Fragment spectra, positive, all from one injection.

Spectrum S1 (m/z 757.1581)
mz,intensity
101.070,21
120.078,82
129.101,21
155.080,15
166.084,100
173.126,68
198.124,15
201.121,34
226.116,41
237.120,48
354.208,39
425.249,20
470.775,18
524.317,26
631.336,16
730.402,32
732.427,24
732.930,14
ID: By mass alone: 101.070 C4H9N2O+. RT = 3.8 min

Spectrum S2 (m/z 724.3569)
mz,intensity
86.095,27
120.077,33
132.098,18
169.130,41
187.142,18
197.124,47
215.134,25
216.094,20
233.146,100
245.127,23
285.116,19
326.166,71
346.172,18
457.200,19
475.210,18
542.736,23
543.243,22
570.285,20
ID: By mass alone: 86.095 C5H12N+. RT = 3.9 min

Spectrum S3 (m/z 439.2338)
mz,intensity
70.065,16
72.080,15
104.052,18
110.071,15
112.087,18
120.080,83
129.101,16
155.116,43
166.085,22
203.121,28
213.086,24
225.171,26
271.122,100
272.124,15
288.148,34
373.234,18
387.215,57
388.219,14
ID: Tentative composition C22H32N4NaO4+. This ion alone may not settle the call. RT = 3.7 min.
Fragment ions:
- 288.148 C19H18N3+
- 271.122 C19H15N2+
- 225.171 C11H21N4O+
- 166.085 C9H12NO2+
- 155.116 C8H15N2O+
- 129.101 C6H13N2O+
- 112.087 C5H10N3+
- 110.071 C5H8N3+
- 72.080 C4H10N+
- 70.065 C4H8N+

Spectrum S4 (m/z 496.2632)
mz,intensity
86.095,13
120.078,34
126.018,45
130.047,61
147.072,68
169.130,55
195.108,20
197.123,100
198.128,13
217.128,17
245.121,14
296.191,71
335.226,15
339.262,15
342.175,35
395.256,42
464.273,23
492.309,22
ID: By mass alone: 126.018 C5H4NO3+, 86.095 C5H12N+. RT = 4.2 min

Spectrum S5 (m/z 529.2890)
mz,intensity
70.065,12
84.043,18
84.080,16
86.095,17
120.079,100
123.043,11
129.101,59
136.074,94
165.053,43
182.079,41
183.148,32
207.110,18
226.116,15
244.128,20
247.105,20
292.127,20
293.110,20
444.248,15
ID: By mass alone: 86.095 C5H12N+, 84.080 C5H10N+, 70.065 C4H8N+. RT = 3.8 min

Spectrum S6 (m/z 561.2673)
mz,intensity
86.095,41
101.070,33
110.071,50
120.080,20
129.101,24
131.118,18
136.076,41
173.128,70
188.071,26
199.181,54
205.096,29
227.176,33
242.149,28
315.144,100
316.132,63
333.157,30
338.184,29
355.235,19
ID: By mass alone: 136.076 C8H10NO+, 101.070 C4H9N2O+, 86.095 C5H12N+. RT = 3.6 min

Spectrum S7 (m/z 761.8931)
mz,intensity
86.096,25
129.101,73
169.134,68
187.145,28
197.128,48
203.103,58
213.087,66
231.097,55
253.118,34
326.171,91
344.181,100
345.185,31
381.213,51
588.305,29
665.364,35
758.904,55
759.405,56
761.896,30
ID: By mass alone: 169.134 C9H17N2O+, 86.096 C5H12N+. RT = 3.6 min

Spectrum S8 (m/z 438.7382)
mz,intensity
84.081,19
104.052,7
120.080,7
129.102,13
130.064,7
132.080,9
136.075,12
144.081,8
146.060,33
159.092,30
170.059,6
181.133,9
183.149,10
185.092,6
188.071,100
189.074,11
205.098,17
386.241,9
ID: By mass alone: 144.081 C10H10N+, 132.080 C9H10N+, 130.064 C9H8N+, 84.081 C5H10N+. RT = 3.6 min

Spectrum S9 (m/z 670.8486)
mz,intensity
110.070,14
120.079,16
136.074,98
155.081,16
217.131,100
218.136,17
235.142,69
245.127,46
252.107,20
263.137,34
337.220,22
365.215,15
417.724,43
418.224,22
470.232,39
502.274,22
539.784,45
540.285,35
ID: Unassigned. RT = 3.8 min

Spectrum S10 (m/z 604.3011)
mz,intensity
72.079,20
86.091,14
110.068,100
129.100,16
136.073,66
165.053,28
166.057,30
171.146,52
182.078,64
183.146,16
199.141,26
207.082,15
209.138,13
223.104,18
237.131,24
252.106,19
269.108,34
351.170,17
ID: Unknown. RT = 3.9 min

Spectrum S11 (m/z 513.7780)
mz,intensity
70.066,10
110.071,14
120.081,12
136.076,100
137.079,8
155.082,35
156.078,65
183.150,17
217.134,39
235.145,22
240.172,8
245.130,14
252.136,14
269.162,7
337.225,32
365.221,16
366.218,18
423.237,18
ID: By mass alone: 136.076 C8H10NO+, 70.066 C4H8N+. RT = 3.6 min

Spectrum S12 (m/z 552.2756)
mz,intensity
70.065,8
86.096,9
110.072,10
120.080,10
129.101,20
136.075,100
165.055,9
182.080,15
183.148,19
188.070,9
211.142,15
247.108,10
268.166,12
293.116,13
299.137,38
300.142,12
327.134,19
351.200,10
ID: By mass alone: 86.096 C5H12N+, 70.065 C4H8N+. RT = 3.6 min

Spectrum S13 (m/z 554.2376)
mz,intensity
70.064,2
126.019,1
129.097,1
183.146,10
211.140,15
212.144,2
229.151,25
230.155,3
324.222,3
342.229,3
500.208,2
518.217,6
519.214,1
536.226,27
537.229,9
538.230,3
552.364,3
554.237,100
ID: Mass differences fit H2O to 536.226, 2 H2O to 518.217. By mass alone: 70.064 C4H8N+. RT = 4.0 min

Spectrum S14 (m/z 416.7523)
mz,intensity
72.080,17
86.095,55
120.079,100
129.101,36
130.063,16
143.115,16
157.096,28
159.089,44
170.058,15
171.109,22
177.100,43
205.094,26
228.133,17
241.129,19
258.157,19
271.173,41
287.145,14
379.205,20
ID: By mass alone: 86.095 C5H12N+, 72.080 C4H10N+. RT = 3.8 min

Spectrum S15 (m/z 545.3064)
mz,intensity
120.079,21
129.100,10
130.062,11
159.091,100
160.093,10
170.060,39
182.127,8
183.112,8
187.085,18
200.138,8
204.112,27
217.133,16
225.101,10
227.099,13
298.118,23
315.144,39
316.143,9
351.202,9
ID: Likely formula C27H40N6O6 ([M+H]+, ion C27H41N6O6+). RT = 3.7 min.
Fragment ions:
- 351.202 C17H27N4O4+
- 315.144 C16H19N4O3+
- 227.099 C5H15N4O6+
- 225.101 C14H13N2O+
- 217.133 C13H17N2O+
- 204.112 C11H14N3O+
- 200.138 C9H18N3O2+
- 187.085 C11H11N2O+
- 183.112 C9H15N2O2+
- 182.127 C9H16N3O+
- 170.060 C11H8NO+
- 159.091 C10H11N2+
Chance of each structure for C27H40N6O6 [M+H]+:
- 12% CC(C)CC(NC(=O)C(NC(=O)C(CCC(N)=O)NC(=O)C(N)Cc1c[nH]c2ccccc12)C(C)C)C(=O)O (in silico)
- 7% CCC(C)C(NC(=O)C(NC(=O)C(CCC(N)=O)NC(=O)C(N)Cc1c[nH]c2ccccc12)C(C)C)C(=O)O (in silico)
- 81% not listed

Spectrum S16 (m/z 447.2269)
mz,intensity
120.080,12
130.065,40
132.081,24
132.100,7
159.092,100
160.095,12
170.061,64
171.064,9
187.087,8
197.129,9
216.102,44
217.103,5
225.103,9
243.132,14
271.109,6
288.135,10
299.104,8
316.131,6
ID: Likely formula C22H30N4O6 ([M+H]+, ion C22H31N4O6+). Likely class: Polypeptides. RT = 3.6 min.
Fragment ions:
- 316.131 C21H18NO2+
- 288.135 C20H18NO+
- 271.109 C20H15O+
- 243.132 C11H19N2O4+
- 216.102 C13H14NO2+
- 197.129 C10H17N2O2+
- 187.087 C11H11N2O+
- 159.092 C10H11N2+
- 132.081 C9H10N+
- 130.065 C9H8N+
Chance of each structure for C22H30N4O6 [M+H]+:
- 13% CC(C)CC(NC(=O)C(CCC(=O)O)NC(=O)C(N)Cc1c[nH]c2ccccc12)C(=O)O
- 7% CCC(C)C(NC(=O)C(CCC(=O)O)NC(=O)C(N)Cc1c[nH]c2ccccc12)C(=O)O
- 80% not listed

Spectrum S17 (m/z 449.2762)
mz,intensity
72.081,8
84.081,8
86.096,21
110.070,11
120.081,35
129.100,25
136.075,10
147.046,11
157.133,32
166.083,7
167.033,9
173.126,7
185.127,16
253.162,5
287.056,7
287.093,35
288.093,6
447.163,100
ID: The ion is C23H37N4O5+. A better scan would help confirm this. RT = 3.7 min

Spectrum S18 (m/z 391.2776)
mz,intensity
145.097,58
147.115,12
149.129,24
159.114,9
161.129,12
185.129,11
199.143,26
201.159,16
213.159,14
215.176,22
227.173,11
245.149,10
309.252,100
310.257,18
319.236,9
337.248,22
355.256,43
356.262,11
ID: Formula candidates: C19H39N2O6+ 0.14. Mass differences fit 2 H2O to 355.256. RT = 5.7 min

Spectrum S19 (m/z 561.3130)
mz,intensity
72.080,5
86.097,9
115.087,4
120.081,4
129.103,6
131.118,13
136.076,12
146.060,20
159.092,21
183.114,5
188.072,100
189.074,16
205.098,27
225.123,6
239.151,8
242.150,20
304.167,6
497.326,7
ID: By mass alone: 136.076 C8H10NO+, 86.097 C5H12N+. RT = 3.6 min

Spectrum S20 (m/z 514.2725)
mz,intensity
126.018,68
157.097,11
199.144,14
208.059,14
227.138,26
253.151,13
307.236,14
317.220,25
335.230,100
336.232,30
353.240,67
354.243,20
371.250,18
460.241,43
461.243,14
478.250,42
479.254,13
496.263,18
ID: Formula candidates: C28H40N3O4S+ 0.10. Mass differences fit 2 H2O to 478.250, 3 H2O to 460.241. By mass alone: 126.018 C5H4NO3+. RT = 4.1 min

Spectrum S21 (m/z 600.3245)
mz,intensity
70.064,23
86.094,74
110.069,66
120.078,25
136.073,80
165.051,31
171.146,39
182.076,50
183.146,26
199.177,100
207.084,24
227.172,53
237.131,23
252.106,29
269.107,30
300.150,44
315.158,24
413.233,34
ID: By mass alone: 70.064 C4H8N+. RT = 3.9 min

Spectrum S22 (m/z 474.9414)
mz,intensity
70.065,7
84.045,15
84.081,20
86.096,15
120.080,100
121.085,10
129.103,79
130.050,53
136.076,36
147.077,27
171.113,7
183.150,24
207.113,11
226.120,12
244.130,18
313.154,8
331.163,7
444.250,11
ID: By mass alone: 136.076 C8H10NO+, 86.096 C5H12N+, 84.081 C5H10N+, 84.045 C4H6NO+, 70.065 C4H8N+. RT = 3.6 min

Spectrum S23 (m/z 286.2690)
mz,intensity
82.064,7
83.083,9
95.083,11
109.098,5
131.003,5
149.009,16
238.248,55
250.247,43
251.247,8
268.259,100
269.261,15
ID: Mass differences fit 2 H2O to 250.247. By mass alone: 82.064 C5H8N+. RT = 5.9 min

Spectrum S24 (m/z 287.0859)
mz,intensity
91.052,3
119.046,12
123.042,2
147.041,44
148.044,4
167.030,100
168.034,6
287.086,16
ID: Formula candidates: C9H16N2NaO7+ 0.09. RT = 5.2 min

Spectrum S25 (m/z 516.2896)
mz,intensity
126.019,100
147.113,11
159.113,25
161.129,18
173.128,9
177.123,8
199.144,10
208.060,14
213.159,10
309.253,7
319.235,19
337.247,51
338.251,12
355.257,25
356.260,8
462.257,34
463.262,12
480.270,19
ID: Tentative composition C26H44NO7S+. What was isolated is the M+2 isotope of that ion. RT = 4.1 min

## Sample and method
Species: Mus musculus
Mass spectrometer: impact
Method: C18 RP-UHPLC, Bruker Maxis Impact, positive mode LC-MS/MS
Keywords: GNPS, Metabolomics, mus musculus
Repository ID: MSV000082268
